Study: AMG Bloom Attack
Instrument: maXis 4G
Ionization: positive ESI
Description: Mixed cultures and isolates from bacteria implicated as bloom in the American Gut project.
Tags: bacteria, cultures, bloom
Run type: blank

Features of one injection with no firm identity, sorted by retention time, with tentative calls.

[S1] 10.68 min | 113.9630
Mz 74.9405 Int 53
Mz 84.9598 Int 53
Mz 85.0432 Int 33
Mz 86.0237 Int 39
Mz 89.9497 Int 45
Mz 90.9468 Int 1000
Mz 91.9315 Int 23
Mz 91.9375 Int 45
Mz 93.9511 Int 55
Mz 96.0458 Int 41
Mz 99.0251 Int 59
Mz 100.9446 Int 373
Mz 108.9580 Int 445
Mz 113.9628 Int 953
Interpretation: Likely iron adduct ion: FeC2H4NO+. A better scan would help confirm this.

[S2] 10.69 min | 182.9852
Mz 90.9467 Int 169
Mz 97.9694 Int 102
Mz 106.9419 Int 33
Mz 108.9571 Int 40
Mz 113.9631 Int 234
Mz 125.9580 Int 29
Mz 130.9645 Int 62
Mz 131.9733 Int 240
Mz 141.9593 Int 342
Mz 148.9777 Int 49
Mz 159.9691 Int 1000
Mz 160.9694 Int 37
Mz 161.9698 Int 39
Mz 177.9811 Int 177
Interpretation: Likely inorganic or metal-containing ion.

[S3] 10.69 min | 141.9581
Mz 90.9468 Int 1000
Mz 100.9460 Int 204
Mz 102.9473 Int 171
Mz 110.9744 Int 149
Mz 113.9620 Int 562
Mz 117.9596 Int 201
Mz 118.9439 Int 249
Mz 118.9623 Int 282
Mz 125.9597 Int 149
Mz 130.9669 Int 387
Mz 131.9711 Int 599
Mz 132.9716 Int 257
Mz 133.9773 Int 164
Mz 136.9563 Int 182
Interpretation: Likely inorganic or metal-containing ion.

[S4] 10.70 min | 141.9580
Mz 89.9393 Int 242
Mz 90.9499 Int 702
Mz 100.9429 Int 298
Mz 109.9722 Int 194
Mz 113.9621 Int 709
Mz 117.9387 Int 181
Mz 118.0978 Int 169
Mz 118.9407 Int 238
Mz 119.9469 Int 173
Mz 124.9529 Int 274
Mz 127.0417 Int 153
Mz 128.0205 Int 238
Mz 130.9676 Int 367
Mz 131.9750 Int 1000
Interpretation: Likely inorganic or metal-containing ion. A better scan would help confirm this.

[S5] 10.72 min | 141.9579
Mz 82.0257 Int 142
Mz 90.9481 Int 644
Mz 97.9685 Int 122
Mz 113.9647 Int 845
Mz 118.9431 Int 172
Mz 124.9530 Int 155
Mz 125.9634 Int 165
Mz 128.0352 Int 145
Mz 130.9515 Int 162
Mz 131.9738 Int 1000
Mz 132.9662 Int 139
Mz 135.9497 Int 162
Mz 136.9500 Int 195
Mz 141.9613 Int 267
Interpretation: Likely inorganic or metal-containing ion. A better scan would help confirm this.

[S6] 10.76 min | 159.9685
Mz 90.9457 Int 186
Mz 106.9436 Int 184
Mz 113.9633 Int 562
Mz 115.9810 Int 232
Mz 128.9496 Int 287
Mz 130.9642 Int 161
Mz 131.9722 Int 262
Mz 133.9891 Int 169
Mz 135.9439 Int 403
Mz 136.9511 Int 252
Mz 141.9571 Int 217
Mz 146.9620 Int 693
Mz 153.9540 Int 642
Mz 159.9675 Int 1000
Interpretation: Likely inorganic or metal-containing ion.

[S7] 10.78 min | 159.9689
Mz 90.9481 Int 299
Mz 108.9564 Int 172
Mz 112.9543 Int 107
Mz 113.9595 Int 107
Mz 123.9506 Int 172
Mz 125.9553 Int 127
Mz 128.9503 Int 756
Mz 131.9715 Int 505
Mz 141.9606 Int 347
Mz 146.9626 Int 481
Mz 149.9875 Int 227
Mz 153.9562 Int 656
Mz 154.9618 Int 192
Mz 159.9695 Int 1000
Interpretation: Likely inorganic or metal-containing ion. A better scan would help confirm this.

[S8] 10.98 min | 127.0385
Mz 81.0332 Int 85 C5H5O+ (loss of CH2O2)
Mz 84.0425 Int 42
Mz 84.9619 Int 120
Mz 99.0420 Int 41
Mz 102.9566 Int 23
Mz 102.9705 Int 37
Mz 108.0139 Int 24
Mz 108.0446 Int 55
Mz 109.0274 Int 250 C6H5O2+ (loss of H2O)
Mz 110.0967 Int 13
Mz 114.9544 Int 20
Mz 120.9892 Int 27
Mz 127.0383 Int 1000 C6H7O3+ precursor
Interpretation: Best ion formula, uncertain: C6H7O3+. A better scan would help confirm this.

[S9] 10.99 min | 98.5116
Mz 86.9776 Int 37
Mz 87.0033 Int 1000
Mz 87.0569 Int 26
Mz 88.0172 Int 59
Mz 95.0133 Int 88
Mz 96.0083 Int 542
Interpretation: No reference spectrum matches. No formula scored well.

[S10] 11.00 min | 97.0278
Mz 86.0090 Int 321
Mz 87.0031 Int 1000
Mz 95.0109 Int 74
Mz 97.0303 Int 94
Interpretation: Best ion formula, uncertain: C5H5O2+. A better scan would help confirm this.

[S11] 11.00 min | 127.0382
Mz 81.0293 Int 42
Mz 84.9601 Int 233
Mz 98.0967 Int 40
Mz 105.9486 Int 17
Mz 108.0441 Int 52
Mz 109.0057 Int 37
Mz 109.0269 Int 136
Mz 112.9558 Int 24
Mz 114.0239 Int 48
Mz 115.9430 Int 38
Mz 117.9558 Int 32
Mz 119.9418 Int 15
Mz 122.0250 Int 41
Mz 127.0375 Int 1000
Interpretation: Best ion formula, uncertain: C6H7O3+.

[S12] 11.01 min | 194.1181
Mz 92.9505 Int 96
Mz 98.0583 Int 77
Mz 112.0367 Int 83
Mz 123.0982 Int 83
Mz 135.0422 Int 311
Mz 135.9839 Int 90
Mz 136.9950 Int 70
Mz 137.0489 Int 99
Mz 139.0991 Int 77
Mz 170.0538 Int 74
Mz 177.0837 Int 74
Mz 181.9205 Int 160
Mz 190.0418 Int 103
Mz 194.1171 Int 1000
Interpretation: Best ion formula, uncertain: C11H16NO2+.

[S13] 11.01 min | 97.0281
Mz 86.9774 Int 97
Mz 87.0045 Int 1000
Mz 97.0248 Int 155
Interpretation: Best ion formula, uncertain: C5H5O2+. A better scan would help confirm this.

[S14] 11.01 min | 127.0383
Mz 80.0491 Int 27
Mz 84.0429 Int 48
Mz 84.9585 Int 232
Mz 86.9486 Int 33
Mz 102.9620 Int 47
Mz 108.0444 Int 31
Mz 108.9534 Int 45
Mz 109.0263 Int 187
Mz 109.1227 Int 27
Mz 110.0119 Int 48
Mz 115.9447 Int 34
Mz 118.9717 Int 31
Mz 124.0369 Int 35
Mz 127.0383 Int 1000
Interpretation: Best ion formula, uncertain: C6H7O3+. A better scan would help confirm this.

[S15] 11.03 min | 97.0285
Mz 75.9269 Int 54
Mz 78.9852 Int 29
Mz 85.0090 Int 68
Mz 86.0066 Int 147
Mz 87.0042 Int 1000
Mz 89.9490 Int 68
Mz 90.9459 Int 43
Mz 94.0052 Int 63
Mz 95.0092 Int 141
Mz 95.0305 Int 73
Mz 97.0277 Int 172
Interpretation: Best ion formula, uncertain: C5H5O2+. A better scan would help confirm this. Much of the strong signal is not assigned to this ion.

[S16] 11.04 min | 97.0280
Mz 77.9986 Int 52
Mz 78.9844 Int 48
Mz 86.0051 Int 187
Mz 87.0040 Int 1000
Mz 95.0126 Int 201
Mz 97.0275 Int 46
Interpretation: Best ion formula, uncertain: C5H5O2+. A better scan would help confirm this.

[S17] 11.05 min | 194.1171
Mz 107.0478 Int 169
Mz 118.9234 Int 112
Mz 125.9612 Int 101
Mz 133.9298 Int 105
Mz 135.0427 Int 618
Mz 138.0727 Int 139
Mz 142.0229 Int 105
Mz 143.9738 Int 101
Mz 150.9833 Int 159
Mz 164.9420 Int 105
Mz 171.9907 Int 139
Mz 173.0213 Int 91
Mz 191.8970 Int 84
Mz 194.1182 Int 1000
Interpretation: C11H16NO2+; most likely C11H15NO2 as [M+H]+. No structure assigned.

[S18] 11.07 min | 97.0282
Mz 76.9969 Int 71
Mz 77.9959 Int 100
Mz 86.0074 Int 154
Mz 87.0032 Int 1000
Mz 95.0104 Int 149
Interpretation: Best ion formula, uncertain: C5H5O2+. A better scan would help confirm this. Much of the strong signal is not assigned to this ion.

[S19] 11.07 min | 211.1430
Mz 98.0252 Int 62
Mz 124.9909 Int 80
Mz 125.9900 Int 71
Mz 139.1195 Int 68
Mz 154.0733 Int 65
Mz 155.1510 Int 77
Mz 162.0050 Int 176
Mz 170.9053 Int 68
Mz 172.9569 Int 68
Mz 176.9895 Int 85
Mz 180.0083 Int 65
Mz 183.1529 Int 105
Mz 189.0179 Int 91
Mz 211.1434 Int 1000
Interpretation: The ion is C11H19N2O2+. A better scan would help confirm this.

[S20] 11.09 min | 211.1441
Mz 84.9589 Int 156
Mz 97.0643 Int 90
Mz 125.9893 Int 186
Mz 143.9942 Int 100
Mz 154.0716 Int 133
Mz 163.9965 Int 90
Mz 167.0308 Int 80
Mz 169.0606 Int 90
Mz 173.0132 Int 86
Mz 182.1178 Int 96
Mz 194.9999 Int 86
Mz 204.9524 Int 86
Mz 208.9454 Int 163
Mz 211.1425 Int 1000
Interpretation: Best ion formula, uncertain: C11H19N2O2+. A better scan would help confirm this.

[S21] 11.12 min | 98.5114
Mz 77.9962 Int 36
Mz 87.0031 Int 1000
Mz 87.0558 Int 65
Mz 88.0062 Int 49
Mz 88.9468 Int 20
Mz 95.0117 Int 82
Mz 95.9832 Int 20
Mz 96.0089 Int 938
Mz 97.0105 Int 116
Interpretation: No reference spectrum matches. No formula scored well.

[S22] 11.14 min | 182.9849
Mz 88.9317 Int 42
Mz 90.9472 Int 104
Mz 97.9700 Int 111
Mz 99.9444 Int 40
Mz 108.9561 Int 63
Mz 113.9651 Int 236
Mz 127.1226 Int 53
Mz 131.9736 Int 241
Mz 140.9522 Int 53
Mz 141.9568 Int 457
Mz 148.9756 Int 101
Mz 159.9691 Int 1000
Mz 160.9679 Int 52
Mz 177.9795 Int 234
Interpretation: Likely inorganic or metal-containing ion.

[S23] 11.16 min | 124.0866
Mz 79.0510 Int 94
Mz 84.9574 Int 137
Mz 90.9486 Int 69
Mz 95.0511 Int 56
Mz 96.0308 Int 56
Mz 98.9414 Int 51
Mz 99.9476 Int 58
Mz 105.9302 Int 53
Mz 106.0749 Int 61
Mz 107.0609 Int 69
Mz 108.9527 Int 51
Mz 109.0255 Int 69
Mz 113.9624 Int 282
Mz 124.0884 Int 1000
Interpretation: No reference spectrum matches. No formula scored well. Precursor loses NH3 to 107.0609, H2O to 106.0749.

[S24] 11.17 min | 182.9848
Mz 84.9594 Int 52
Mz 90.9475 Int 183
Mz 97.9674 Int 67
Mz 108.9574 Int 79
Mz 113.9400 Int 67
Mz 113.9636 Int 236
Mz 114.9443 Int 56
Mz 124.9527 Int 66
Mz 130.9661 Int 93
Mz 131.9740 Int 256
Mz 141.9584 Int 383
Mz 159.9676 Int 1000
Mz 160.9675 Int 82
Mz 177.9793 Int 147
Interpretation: Likely inorganic or metal-containing ion.

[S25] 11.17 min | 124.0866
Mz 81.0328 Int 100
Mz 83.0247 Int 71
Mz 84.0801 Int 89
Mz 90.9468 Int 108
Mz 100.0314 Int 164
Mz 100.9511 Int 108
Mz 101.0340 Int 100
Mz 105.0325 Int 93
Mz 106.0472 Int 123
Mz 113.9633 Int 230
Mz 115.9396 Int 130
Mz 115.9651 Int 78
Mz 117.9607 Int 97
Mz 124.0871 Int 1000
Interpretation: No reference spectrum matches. No formula scored well.

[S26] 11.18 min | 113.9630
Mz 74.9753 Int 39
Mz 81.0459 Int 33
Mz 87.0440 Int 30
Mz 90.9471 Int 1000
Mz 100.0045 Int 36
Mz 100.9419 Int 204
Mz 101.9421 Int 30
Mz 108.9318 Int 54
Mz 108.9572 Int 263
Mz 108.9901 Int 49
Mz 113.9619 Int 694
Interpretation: Likely iron adduct ion: FeC2H4NO+. A better scan would help confirm this.

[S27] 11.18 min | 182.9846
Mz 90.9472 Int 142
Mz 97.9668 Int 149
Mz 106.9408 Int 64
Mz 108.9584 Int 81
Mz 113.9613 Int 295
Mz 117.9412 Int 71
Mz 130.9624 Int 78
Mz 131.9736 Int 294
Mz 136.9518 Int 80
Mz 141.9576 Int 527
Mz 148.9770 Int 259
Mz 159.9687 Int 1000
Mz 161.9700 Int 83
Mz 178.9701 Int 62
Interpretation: Likely inorganic or metal-containing ion.

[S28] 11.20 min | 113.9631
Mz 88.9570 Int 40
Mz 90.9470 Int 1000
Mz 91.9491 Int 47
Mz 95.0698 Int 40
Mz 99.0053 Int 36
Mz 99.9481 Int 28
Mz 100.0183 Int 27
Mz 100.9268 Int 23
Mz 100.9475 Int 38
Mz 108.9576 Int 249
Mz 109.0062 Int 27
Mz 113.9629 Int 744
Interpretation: Likely inorganic or metal-containing ion.

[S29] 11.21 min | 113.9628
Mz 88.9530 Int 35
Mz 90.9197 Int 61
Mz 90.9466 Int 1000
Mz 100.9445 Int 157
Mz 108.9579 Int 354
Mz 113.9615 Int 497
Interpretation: Likely iron adduct ion: FeC2H4NO+. A better scan would help confirm this.
